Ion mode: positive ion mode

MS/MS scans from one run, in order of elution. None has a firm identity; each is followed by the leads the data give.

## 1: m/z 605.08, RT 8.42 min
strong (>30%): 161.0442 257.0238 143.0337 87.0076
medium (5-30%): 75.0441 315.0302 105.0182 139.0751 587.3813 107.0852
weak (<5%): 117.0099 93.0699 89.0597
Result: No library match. No confident formula. By mass alone: 161.0442 C6H9O5+, 143.0337 C6H7O4+, 139.0751 C8H11O2+, 107.0852 C8H11+, 105.0182 C3H5O4+, 87.0076 C3H3O3+, 75.0441 C3H7O2+.

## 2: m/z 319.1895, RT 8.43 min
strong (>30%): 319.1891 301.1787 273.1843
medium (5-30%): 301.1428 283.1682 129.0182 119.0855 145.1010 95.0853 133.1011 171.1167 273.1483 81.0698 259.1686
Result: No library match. No confident formula. By mass alone: 171.1167 C13H15+, 129.0182 C5H5O4+, 119.0855 C9H11+, 95.0853 C7H11+, 81.0698 C6H9+.

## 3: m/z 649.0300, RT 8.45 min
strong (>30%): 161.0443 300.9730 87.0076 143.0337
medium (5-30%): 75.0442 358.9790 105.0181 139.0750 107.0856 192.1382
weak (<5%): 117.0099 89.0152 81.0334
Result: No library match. No confident formula. By mass alone: 161.0443 C6H9O5+, 143.0337 C6H7O4+, 107.0856 C8H11+, 105.0181 C3H5O4+, 87.0076 C3H3O3+, 75.0442 C3H7O2+.

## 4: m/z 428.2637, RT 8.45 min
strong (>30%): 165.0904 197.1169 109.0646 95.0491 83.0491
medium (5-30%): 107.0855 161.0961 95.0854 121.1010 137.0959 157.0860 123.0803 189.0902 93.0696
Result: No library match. No confident formula. By mass alone: 157.0860 C8H13O3+, 137.0959 C9H13O+, 123.0803 C8H11O+, 109.0646 C7H9O+, 107.0855 C8H11+, 95.0854 C7H11+, 95.0491 C6H7O+, 93.0696 C7H9+, 83.0491 C5H7O+.

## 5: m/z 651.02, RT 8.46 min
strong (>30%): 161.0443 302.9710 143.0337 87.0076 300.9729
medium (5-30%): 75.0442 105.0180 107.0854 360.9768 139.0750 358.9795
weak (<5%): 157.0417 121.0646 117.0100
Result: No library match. No confident formula. By mass alone: 161.0443 C6H9O5+, 143.0337 C6H7O4+, 139.0750 C8H11O2+, 107.0854 C8H11+, 105.0180 C3H5O4+, 87.0076 C3H3O3+, 75.0442 C3H7O2+.

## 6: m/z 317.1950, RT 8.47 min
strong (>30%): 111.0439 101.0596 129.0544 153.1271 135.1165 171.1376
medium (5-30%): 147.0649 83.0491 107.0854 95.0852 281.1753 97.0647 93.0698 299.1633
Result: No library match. No confident formula. By mass alone: 171.1376 C10H19O2+, 153.1271 C10H17O+, 147.0649 C6H11O4+, 135.1165 C10H15+, 129.0544 C6H9O3+, 111.0439 C6H7O2+, 107.0854 C8H11+, 101.0596 C5H9O2+, 97.0647 C6H9O+, 95.0852 C7H11+, 93.0698 C7H9+, 83.0491 C5H7O+.

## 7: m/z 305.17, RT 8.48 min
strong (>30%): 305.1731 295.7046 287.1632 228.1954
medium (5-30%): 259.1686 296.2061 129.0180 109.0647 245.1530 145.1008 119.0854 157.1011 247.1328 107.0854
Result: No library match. No confident formula. By mass alone: 157.1011 C12H13+, 129.0180 C5H5O4+, 119.0854 C9H11+, 109.0647 C7H9O+, 107.0854 C8H11+.

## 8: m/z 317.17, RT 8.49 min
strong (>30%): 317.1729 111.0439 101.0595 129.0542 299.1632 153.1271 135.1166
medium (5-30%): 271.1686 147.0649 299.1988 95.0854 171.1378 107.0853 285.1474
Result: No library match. No confident formula. By mass alone: 171.1378 C10H19O2+, 153.1271 C10H17O+, 147.0649 C6H11O4+, 129.0542 C6H9O3+, 111.0439 C6H7O2+, 107.0853 C8H11+, 101.0595 C5H9O2+, 95.0854 C7H11+.

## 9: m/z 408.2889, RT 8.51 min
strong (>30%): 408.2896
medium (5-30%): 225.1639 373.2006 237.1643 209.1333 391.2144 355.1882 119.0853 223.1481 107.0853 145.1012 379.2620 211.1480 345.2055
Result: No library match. No confident formula. By mass alone: 119.0853 C9H11+, 107.0853 C8H11+.

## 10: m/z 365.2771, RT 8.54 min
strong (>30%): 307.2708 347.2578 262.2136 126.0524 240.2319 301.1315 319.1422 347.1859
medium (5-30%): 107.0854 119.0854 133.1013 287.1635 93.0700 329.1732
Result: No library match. No confident formula. By mass alone: 119.0854 C9H11+, 107.0854 C8H11+, 93.0700 C7H9+.

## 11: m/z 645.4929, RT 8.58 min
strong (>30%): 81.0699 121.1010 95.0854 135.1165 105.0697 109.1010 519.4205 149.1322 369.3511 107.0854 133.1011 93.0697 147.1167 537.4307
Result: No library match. No confident formula. By mass alone: 149.1322 C11H17+, 147.1167 C11H15+, 135.1165 C10H15+, 109.1010 C8H13+, 107.0854 C8H11+, 105.0697 C8H9+, 95.0854 C7H11+, 93.0697 C7H9+, 81.0699 C6H9+.

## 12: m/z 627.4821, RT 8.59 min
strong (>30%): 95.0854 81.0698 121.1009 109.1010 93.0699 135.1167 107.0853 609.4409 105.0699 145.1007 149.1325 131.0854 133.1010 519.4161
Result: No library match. No confident formula. By mass alone: 149.1325 C11H17+, 135.1167 C10H15+, 131.0854 C10H11+, 109.1010 C8H13+, 107.0853 C8H11+, 105.0699 C8H9+, 95.0854 C7H11+, 93.0699 C7H9+, 81.0698 C6H9+.

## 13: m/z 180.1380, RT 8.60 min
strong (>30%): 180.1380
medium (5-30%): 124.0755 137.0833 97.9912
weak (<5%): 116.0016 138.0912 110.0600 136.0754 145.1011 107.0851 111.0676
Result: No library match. No confident formula. By mass alone: 138.0912 C8H12NO+, 136.0754 C8H10NO+, 124.0755 C7H10NO+, 110.0600 C6H8NO+.

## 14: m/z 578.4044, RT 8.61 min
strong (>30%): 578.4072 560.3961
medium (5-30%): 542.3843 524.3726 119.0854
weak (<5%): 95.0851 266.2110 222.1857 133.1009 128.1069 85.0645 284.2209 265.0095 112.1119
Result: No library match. No confident formula. By mass alone: 128.1069 C7H14NO+, 119.0854 C9H11+, 112.1119 C7H14N+, 95.0851 C7H11+, 85.0645 C5H9O+.

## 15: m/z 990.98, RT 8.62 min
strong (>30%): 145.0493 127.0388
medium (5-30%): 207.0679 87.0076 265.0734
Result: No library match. No confident formula. By mass alone: 145.0493 C6H9O4+, 127.0388 C6H7O3+, 87.0076 C3H3O3+.

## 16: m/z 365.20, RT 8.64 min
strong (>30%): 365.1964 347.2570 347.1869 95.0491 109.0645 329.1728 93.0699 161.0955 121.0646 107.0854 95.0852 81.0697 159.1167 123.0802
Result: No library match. No confident formula. By mass alone: 161.0955 C11H13O+, 159.1167 C12H15+, 123.0802 C8H11O+, 121.0646 C8H9O+, 109.0645 C7H9O+, 107.0854 C8H11+, 95.0852 C7H11+, 95.0491 C6H7O+, 93.0699 C7H9+, 81.0697 C6H9+.

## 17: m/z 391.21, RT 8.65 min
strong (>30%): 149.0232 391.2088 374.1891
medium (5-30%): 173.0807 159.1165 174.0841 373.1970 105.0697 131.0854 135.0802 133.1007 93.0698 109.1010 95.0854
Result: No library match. No confident formula. By mass alone: 173.0807 C8H13O4+, 159.1165 C12H15+, 131.0854 C10H11+, 109.1010 C8H13+, 105.0697 C8H9+, 95.0854 C7H11+, 93.0698 C7H9+.

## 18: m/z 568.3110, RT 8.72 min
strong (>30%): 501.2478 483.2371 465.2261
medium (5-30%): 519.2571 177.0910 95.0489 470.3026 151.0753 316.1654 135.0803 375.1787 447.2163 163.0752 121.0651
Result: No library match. No confident formula. By mass alone: 151.0753 C9H11O2+, 95.0489 C6H7O+.

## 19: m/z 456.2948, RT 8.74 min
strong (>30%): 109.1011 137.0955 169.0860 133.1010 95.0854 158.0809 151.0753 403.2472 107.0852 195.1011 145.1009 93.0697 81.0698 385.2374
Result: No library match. No confident formula. By mass alone: 169.0860 C9H13O3+, 158.0809 C7H12NO3+, 151.0753 C9H11O2+, 137.0955 C9H13O+, 109.1011 C8H13+, 107.0852 C8H11+, 95.0854 C7H11+, 93.0697 C7H9+, 81.0698 C6H9+.

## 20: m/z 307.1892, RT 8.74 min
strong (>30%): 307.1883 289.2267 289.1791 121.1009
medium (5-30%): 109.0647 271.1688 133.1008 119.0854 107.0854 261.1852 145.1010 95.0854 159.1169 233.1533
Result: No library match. No confident formula. By mass alone: 159.1169 C12H15+, 119.0854 C9H11+, 109.0647 C7H9O+, 107.0854 C8H11+, 95.0854 C7H11+.

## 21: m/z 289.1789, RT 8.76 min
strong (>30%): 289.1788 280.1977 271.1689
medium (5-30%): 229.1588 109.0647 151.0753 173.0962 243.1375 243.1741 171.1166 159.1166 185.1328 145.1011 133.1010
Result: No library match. No confident formula. By mass alone: 171.1166 C13H15+, 159.1166 C12H15+, 151.0753 C9H11O2+, 109.0647 C7H9O+.

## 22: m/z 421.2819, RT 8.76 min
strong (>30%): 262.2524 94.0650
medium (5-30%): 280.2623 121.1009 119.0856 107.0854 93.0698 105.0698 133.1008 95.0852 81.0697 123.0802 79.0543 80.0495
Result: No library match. No confident formula. By mass alone: 123.0802 C8H11O+, 119.0856 C9H11+, 107.0854 C8H11+, 105.0698 C8H9+, 95.0852 C7H11+, 94.0650 C6H8N+, 93.0698 C7H9+, 81.0697 C6H9+, 80.0495 C5H6N+, 79.0543 C6H7+.

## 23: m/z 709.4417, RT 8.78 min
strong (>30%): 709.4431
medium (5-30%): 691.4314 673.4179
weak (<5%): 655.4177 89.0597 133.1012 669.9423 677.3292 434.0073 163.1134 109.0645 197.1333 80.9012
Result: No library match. No confident formula. By mass alone: 109.0645 C7H9O+, 89.0597 C4H9O2+. Commonly read as 89.0597 (polyethylene glycol unit), though other structures fit.

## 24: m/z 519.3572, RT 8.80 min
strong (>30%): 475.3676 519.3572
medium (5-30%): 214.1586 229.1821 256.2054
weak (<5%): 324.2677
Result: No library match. No confident formula.

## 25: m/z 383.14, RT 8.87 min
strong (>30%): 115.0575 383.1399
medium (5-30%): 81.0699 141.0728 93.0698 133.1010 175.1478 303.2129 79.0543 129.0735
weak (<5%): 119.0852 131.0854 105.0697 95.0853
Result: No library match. No confident formula. By mass alone: 93.0698 C7H9+, 81.0699 C6H9+, 79.0543 C6H7+.

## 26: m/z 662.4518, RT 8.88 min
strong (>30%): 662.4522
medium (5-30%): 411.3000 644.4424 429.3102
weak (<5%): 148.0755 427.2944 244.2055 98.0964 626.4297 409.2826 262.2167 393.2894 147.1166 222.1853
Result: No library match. No confident formula. By mass alone: 147.1166 C11H15+, 98.0964 C6H12N+.

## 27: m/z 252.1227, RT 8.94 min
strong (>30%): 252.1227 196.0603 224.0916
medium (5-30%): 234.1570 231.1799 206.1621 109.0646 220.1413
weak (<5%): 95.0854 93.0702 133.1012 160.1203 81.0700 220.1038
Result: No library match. No confident formula. By mass alone: 109.0646 C7H9O+, 95.0854 C7H11+, 93.0702 C7H9+, 81.0700 C6H9+.

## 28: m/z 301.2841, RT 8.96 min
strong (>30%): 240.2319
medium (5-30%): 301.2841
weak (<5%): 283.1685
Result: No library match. No confident formula.

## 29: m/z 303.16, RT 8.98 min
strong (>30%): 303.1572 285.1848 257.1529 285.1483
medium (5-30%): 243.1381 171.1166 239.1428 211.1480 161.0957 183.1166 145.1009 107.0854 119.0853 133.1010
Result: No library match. No confident formula. By mass alone: 171.1166 C13H15+, 119.0853 C9H11+, 107.0854 C8H11+.
